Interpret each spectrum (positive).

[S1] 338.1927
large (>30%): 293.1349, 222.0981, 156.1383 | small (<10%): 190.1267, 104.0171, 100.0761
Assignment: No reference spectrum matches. Formula candidates: C13H28N3O7+ (80% of fragment height). Neutral losses: C2H7N to 293.1349. Small ions: 100.0761 C5H10NO+. tR 6.1 min.

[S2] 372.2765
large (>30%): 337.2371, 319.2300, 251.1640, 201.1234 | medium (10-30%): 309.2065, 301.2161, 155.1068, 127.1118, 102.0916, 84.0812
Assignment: Ion formula probably C20H38NO5+. This scan alone may not settle the call. (p = 0.68). tR 6.1 min.
Peaks: m/z 127.1118 C8H15O+; m/z 155.1068 C9H15O2+; m/z 301.2161 C20H29O2+ (H9NO3 lost); m/z 309.2065 C18H29O4+ (C2H9NO lost); m/z 337.2371 C20H33O4+ (H2O + NH3 lost)

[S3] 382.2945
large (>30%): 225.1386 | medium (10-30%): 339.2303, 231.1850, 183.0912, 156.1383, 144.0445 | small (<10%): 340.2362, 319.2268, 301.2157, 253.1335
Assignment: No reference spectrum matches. No confident formula. tR 6.1 min.

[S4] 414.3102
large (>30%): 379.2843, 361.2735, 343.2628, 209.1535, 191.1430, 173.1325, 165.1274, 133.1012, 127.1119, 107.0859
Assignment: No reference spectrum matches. No confident formula. Small ions: 173.1325 C13H17+, 133.1012 C10H13+, 107.0859 C8H11+. tR 6.2 min.

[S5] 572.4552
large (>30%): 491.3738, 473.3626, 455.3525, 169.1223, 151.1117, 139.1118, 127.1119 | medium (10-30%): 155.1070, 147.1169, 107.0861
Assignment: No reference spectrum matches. Formula candidates: C32H62NO7+ (86% of fragment height). Small ions: 147.1169 C11H15+, 107.0861 C8H11+. tR 6.2 min.

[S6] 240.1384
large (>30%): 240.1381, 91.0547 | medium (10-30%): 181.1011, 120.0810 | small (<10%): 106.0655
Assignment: Tentatively N,N-dibenzylacetamide, CC(=O)N(Cc1ccccc1)Cc1ccccc1 (C16H17NO, [M+H]+). (p = 0.59). tR 6.2 min.
Peaks: m/z 91.0547 C7H7+; m/z 106.0655 C7H8N+; m/z 120.0810 C8H10N+; m/z 181.1011 C14H13+ (C2H5NO lost); m/z 240.1381 precursor
Chance of each structure for C16H17NO [M+H]+: N,N-dibenzylacetamide, CC(=O)N(Cc1ccccc1)Cc1ccccc1 (59%); not listed (41%)

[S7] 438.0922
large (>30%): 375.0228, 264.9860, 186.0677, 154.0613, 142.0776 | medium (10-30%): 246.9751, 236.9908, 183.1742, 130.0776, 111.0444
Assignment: Ion formula probably C20H25BrNO5+. (p = 0.59). tR 6.2 min.
Peaks: m/z 111.0444 C6H7O2+; m/z 130.0776 C10H10+•; m/z 142.0776 C11H10+•; m/z 186.0677 C12H10O2+•; m/z 236.9908 C11H10BrO+; m/z 246.9751 C12H8BrO+; m/z 264.9860 C12H10BrO2+; m/z 375.0228 C18H16BrO4+ (C2H9NO lost)

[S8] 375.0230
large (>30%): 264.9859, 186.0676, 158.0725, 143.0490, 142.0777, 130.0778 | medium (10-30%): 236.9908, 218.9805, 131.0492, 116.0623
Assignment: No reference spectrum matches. Formula candidates: C18H16BrO4+ (93% of fragment height). tR 6.2 min.

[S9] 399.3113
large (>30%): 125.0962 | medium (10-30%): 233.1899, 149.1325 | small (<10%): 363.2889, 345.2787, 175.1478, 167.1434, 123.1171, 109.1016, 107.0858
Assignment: Ion formula probably C23H43O5+. (p = 0.59). tR 6.3 min.
Peaks: m/z 107.0858 C8H11+; m/z 109.1016 C8H13+; m/z 125.0962 C8H13O+; m/z 149.1325 C11H17+; m/z 167.1434 C11H19O+; m/z 175.1478 C13H19+; m/z 345.2787 C23H37O2+ (3 H2O lost); m/z 363.2889 C23H39O3+ (2 H2O lost)

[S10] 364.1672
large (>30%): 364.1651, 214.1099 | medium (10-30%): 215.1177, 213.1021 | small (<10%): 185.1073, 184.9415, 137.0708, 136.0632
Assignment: Ion formula probably C21H22N3O3+. (p = 0.62). tR 6.3 min.
Peaks: m/z 137.0708 C7H9N2O+; m/z 213.1021 C13H13N2O+; m/z 214.1099 C13H14N2O+•; m/z 215.1177 C13H15N2O+; m/z 364.1651 precursor

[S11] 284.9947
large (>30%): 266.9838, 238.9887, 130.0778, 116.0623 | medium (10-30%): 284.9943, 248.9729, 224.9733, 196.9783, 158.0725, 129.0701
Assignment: Reads as metal adduct ion. (p = 0.57). tR 6.3 min.

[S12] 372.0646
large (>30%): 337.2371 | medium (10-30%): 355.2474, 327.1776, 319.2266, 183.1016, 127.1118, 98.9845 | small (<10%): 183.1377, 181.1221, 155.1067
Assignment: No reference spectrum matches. No confident formula. tR 6.3 min.

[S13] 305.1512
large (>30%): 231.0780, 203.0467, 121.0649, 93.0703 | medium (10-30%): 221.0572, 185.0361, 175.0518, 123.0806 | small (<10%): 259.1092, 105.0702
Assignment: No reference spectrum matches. Formula candidates: C14H26O5P+ (92% of fragment height). Small ions: 105.0702 C8H9+, 93.0703 C7H9+. tR 6.3 min.

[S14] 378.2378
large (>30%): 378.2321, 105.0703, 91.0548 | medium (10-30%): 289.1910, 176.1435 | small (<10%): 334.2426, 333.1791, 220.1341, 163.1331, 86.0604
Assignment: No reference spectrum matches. Formula candidates: C20H32N3O4+ (90% of fragment height). Small ions: 163.1331 C8H19O3+, 105.0703 C8H9+, 91.0548 C7H7+, 86.0604 C4H8NO+. Often a marker: 91.0548 (benzyl or tropylium); isomers are possible. tR 6.3 min.

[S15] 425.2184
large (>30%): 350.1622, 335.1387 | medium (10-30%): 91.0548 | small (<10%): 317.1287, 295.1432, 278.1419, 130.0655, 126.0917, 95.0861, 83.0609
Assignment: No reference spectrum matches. Formula candidates: C23H29N4O4+ (97% of fragment height). Small ions: 91.0548 C7H7+. Often a marker: 91.0548 (benzyl or tropylium); isomers are possible. tR 6.3 min.

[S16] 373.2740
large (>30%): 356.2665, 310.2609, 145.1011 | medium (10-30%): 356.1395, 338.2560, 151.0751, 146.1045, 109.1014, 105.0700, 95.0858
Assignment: Ion formula probably C24H37O3+. Some main peaks are unassigned, so the spectrum may be mixed. tR 6.3 min.

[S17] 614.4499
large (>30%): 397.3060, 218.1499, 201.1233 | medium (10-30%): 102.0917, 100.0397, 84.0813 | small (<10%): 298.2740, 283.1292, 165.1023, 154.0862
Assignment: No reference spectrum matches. No confident formula. Small ions: 102.0917 C5H12NO+, 100.0397 C4H6NO2+, 84.0813 C5H10N+. tR 6.4 min.

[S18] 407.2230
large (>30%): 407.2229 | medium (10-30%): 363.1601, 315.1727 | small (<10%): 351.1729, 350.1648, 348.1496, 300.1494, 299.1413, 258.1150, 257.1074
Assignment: Ion formula probably C27H27N4+. (p = 0.61). tR 6.4 min.
Peaks: m/z 257.1074 C18H13N2+; m/z 258.1150 C18H14N2+•; m/z 299.1413 C20H17N3+•; m/z 300.1494 C20H18N3+; m/z 315.1727 C21H21N3+•; m/z 348.1496 C24H18N3+ (C3H9N lost); m/z 350.1648 C24H20N3+ (C3H7N lost); m/z 351.1729 C24H21N3+•; m/z 363.1601 C24H19N4+ (C3H8 lost); m/z 407.2229 precursor

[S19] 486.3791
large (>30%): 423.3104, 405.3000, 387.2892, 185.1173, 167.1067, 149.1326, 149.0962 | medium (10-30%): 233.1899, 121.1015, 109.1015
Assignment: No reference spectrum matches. Formula candidates: C27H52NO6+ (97% of fragment height). If C27H52NO6+: fragment formulas: 423.3104 C25H43O5+, 405.3000 C25H41O4+, 387.2892 C25H39O3+, 233.1899 C16H25O+, 185.1173 C10H17O3+, 167.1067 C10H15O2+, 149.1326 C11H17+, 149.0962 C10H13O+, 121.1015 C9H13+, 109.1015 C8H13+. tR 6.4 min.

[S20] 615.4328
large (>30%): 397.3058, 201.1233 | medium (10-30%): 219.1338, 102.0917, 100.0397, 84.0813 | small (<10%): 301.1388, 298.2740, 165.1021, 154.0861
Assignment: [M+H]+ of C31H58N4O8; a weak lead is CC(C)CCCCCCCCCC(=O)N(O)CCCCCNC(=O)CCC(=O)N(O)CCCCCNC(=O)CCC(=O)O or something close to it. Likely class: Fatty Acyls. (p = 0.61). tR 6.4 min.
Peaks: m/z 84.0813 C5H10N+; m/z 100.0397 C4H6NO2+; m/z 102.0917 C5H12NO+; m/z 154.0861 C8H12NO2+; m/z 165.1021 C9H13N2O+; m/z 201.1233 C9H17N2O3+; m/z 219.1338 C9H19N2O4+; m/z 298.2740 C18H36NO2+; m/z 301.1388 C13H21N2O6+; m/z 397.3058 C22H41N2O4+
Chance of each structure for C31H58N4O8 [M+H]+: CC(C)CCCCCCCCCC(=O)N(O)CCCCCNC(=O)CCC(=O)N(O)CCCCCNC(=O)CCC(=O)O (16%); CCCCCCCCCCCCC(=O)N(O)CCCCCNC(=O)CCC(=O)N(O)CCCCCNC(=O)CCC(=O)O (in silico) (4%); not listed (80%)

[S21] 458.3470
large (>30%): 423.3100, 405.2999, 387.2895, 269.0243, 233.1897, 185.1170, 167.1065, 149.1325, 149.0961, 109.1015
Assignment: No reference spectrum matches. No confident formula. Neutral losses: H2O + NH3 to 423.3100. Small ions: 149.1325 C11H17+, 109.1015 C8H13+. tR 6.4 min.

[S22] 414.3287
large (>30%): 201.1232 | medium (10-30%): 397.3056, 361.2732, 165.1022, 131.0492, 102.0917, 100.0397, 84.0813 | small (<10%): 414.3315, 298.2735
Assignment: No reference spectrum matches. No confident formula. Small ions: 100.0397 C4H6NO2+, 84.0813 C5H10N+. Often a marker: 84.0813 (lysine or pipecolate immonium); isomers are possible. tR 6.5 min.

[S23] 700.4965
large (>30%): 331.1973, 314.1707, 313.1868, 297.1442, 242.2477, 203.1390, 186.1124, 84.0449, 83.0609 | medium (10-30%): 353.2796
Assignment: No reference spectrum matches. No confident formula. Small ions: 84.0449 C4H6NO+, 83.0609 C4H7N2+. Often a marker: 84.0449 (glutamate or glutamine fragment); isomers are possible. tR 6.5 min.

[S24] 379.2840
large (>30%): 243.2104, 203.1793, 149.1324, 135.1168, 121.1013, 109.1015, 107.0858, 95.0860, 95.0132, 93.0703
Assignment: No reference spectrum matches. No confident formula. Small ions: 149.1324 C11H17+, 135.1168 C10H15+, 121.1013 C9H13+, 109.1015 C8H13+, 107.0858 C8H11+, 95.0860 C7H11+, 95.0132 C5H3O2+, 93.0703 C7H9+. tR 6.5 min.

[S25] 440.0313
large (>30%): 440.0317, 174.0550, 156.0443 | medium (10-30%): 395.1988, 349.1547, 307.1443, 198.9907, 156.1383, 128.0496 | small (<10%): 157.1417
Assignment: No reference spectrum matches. Formula candidates: C14H18NO11S2+ (71% of fragment height). Small ions: 128.0496 C9H6N+. tR 6.5 min.

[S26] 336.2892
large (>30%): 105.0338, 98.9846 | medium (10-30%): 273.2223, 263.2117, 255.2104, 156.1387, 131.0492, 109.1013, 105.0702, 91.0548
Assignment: Ion formula probably C21H38NO2+. (p = 0.86). tR 6.5 min.
Peaks: m/z 91.0548 C7H7+; m/z 105.0338 C7H5O+; m/z 105.0702 C8H9+; m/z 109.1013 C8H13+; m/z 131.0492 C9H7O+; m/z 156.1387 C9H18NO+; m/z 255.2104 C19H27+ (C2H11NO2 lost); m/z 273.2223 C19H29O+ (C2H9NO lost)
Chance of each structure for C21H34O2 [M+NH4]+: Methasterone, CC1CC2(C)C(CCC3C2CCC2(C)C3CCC2(C)O)CC1=O (7%); 3alpha-hydroxy-5alpha-pregnan-20-one, CC(=O)C1CCC2C3CCC4CC(O)CCC4(C)C3CCC12C (4%); not listed (89%)

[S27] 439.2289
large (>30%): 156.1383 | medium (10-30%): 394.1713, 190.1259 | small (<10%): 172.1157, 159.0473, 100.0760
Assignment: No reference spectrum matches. No confident formula. Neutral losses: C2H7N to 394.1713. Small ions: 100.0760 C5H10NO+. tR 6.6 min.

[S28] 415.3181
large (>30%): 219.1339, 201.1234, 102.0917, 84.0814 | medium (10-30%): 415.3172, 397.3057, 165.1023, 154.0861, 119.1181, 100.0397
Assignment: Ion formula probably C22H43N2O5+. (p = 0.73). tR 6.6 min.
Peaks: m/z 84.0814 C5H10N+; m/z 100.0397 C4H6NO2+; m/z 102.0917 C5H12NO+; m/z 119.1181 C5H15N2O+; m/z 154.0861 C8H12NO2+; m/z 165.1023 C9H13N2O+; m/z 201.1234 C9H17N2O3+; m/z 219.1339 C9H19N2O4+; m/z 397.3057 C22H41N2O4+ (H2O lost); m/z 415.3172 precursor

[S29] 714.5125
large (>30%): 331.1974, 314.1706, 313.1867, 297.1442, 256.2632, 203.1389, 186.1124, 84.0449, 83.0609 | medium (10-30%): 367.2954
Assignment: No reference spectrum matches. No confident formula. Small ions: 84.0449 C4H6NO+, 83.0609 C4H7N2+. Often a marker: 84.0449 (glutamate or glutamine fragment); isomers are possible. tR 6.6 min.

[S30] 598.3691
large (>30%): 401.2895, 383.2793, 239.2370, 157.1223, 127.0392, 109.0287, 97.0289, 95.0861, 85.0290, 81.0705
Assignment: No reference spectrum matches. No confident formula. Small ions: 109.0287 C6H5O2+, 97.0289 C5H5O2+, 95.0861 C7H11+, 85.0290 C4H5O2+, 81.0705 C6H9+. tR 6.6 min.

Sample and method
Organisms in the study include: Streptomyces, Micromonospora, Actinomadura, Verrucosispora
Acquired on: Q Exactive
Study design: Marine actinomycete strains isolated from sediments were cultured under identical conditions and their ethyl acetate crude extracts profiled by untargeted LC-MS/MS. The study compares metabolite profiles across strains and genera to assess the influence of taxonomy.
Strain: PTE-031
Time: 7 days
Medium: medium A1
Method: Q Exactive, C18, positive mode
Extract: ethyl acetate
Material: bacterial culture crude extract
Dataset: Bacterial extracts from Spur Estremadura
Keywords: Spur Estremadura, Bacteria, Marine bacteria
MassIVE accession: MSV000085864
